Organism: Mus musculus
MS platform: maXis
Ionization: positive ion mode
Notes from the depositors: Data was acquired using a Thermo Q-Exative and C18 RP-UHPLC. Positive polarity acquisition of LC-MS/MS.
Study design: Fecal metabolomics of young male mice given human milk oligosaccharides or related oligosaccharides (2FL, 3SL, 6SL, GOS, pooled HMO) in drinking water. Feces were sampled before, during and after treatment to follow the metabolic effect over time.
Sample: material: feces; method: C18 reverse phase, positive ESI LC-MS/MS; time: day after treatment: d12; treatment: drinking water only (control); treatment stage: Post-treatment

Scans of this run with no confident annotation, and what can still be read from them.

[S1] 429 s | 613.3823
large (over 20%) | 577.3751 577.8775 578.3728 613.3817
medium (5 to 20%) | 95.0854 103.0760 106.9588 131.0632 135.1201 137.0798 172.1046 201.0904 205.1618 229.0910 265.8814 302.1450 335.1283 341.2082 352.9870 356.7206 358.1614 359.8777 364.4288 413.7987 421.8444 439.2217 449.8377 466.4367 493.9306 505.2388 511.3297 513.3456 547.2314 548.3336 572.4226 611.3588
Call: Low-mass fragments fit 103.0760 C5H11O2+, 95.0854 C7H11+. No formula scored well. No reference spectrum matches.

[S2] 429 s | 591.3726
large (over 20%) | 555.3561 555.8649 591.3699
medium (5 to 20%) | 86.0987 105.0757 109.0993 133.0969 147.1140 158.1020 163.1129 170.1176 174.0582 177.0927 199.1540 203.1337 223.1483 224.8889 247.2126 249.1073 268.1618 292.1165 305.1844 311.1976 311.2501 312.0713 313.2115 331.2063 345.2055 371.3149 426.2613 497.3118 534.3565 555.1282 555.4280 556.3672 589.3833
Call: Low-mass fragments fit 170.1176 C9H16NO2+, 133.0969 C5H13N2O2+. No formula scored well. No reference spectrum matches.

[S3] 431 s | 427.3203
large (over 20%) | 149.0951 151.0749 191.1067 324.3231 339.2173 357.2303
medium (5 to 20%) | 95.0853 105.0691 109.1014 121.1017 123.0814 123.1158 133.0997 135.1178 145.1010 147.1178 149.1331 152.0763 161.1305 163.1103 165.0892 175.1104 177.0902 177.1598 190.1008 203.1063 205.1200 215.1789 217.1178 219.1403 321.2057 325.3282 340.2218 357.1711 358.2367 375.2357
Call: Ion formula probably C28H43O3+.

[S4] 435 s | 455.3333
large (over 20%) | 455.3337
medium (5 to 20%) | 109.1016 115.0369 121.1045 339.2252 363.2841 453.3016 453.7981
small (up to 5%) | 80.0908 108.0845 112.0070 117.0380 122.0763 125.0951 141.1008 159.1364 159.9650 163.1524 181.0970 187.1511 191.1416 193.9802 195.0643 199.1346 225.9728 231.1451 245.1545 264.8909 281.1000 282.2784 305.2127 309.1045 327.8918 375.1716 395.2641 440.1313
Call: Ion formula probably C24H48NaO6+. This scan alone may not settle the call.

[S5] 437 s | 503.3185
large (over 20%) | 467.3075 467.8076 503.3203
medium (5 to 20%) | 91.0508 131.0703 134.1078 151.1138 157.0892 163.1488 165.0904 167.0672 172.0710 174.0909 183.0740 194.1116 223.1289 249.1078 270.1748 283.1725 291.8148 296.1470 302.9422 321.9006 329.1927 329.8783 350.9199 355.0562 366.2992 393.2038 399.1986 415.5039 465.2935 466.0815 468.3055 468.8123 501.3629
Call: Low-mass fragments fit 172.0710 C6H10N3O3+, 131.0703 C6H11O3+. No formula scored well. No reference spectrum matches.

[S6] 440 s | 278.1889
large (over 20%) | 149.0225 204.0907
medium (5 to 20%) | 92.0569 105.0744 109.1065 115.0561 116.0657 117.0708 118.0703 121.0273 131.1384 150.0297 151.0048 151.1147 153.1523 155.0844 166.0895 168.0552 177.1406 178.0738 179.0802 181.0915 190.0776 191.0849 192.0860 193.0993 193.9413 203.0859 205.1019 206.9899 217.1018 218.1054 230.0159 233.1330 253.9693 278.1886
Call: The ion is C20H24N+. This scan alone may not settle the call. Much of the strong signal is not assigned to this ion.

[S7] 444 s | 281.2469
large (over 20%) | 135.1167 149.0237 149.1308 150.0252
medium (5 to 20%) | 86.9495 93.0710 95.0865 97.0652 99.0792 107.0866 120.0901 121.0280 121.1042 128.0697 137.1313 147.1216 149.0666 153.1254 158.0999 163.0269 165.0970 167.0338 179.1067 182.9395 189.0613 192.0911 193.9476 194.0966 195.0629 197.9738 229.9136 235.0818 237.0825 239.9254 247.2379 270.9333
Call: Ion formula probably C18H33O2+. Much of the strong signal is not assigned to this ion.

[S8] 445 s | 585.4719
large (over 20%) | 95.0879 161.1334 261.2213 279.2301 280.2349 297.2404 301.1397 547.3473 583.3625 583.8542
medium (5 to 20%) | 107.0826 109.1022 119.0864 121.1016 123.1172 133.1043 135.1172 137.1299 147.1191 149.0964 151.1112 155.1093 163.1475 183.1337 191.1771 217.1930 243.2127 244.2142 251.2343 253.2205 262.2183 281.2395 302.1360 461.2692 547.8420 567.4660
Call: Ion formula probably C34H65O7+. This scan alone may not settle the call.

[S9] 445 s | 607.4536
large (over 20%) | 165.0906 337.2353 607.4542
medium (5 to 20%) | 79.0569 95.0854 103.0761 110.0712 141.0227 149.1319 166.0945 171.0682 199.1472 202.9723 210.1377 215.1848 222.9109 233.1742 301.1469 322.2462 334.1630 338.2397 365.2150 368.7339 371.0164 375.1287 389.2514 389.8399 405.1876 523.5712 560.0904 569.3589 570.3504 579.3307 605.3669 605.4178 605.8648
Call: Ion formula probably C34H64NaO7+. This scan alone may not settle the call.

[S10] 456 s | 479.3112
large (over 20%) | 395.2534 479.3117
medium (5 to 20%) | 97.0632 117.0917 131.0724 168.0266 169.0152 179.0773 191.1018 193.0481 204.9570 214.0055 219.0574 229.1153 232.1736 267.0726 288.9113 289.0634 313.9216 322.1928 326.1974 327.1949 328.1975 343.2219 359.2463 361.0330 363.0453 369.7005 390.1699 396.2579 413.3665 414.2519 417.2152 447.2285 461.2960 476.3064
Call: Ion formula probably C29H44NaO4+. This scan alone may not settle the call.

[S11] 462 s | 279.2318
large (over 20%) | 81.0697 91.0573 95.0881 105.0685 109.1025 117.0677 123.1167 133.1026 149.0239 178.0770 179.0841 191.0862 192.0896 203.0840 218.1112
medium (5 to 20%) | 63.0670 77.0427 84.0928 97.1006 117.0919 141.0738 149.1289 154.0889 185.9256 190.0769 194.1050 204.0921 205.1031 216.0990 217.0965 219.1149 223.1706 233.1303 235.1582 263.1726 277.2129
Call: Ion formula probably C18H31O2+. Much of the strong signal is not assigned to this ion.

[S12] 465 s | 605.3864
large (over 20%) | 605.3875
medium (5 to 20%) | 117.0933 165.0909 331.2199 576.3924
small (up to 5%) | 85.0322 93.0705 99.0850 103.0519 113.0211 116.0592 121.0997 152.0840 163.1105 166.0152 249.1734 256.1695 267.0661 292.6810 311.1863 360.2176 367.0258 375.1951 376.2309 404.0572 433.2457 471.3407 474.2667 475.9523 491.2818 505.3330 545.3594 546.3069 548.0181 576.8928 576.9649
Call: Low-mass fragments fit 93.0705 C7H9+. No formula scored well. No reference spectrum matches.

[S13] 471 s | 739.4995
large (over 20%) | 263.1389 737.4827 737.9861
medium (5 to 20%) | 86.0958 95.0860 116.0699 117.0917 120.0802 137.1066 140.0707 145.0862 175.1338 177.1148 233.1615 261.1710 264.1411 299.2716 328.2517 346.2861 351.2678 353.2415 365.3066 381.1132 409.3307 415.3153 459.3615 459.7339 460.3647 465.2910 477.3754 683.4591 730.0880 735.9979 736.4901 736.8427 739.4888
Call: Low-mass fragments fit 145.0862 C7H13O3+, 140.0707 C7H10NO2+, 137.1066 C8H13N2+, 120.0802 C8H10N+, 116.0699 C5H10NO2+, 95.0860 C7H11+, 86.0958 C5H12N+. No formula scored well. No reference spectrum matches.

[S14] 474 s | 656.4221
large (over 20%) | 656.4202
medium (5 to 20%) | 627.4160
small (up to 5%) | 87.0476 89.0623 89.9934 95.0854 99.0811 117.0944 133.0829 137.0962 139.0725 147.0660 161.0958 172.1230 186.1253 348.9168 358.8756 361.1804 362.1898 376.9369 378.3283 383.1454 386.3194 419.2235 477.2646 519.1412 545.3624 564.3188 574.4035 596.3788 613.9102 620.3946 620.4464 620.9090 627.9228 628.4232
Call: Losses from the precursor: HCl to 620.4464. Low-mass fragments fit 137.0962 C9H13O+, 99.0811 C6H11O+, 95.0854 C7H11+. No formula scored well. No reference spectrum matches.

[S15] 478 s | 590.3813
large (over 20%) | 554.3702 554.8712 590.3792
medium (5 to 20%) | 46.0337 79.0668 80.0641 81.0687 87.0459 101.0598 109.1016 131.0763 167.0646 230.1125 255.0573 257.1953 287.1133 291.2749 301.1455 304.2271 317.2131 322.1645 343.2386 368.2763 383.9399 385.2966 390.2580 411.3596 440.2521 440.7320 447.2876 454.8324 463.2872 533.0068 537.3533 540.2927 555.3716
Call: Low-mass fragments fit 109.1016 C8H13+, 101.0598 C5H9O2+. No formula scored well. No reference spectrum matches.
